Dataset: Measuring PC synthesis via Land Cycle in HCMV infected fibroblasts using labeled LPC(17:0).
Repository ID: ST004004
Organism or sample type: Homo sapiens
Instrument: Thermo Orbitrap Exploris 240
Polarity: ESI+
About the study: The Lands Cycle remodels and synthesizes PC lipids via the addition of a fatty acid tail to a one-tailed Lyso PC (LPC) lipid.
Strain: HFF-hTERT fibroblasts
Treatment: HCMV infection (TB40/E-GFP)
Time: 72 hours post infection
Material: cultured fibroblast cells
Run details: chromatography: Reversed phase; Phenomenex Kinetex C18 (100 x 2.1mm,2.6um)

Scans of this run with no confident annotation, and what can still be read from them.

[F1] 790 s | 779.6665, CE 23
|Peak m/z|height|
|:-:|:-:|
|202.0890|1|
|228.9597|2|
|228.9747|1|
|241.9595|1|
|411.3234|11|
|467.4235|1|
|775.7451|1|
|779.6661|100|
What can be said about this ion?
A weak lead: CE 26:4, C53H88O2, [M+Na]+. This ion alone may not settle the call. Confidence 0.51.
Peak assignments: 411.3234 C26H44NaO2+; 779.6661 precursor

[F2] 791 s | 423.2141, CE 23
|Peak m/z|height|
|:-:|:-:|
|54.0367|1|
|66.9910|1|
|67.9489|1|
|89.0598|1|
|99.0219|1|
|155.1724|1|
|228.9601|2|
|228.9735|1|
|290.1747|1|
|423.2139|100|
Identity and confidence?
Best ion formula, uncertain: C24H32NaO5+. This ion alone may not settle the call.

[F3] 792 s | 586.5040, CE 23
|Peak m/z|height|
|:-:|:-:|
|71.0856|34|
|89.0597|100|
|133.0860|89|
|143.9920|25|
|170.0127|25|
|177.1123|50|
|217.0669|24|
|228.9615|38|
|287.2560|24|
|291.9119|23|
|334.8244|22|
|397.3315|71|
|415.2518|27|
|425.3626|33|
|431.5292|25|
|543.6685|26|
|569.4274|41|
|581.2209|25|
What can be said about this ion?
Best ion formula, uncertain: C34H68NO6+.
Peak assignments: 71.0856 C5H11+; 397.3315 C24H45O4+; 425.3626 C26H49O4+
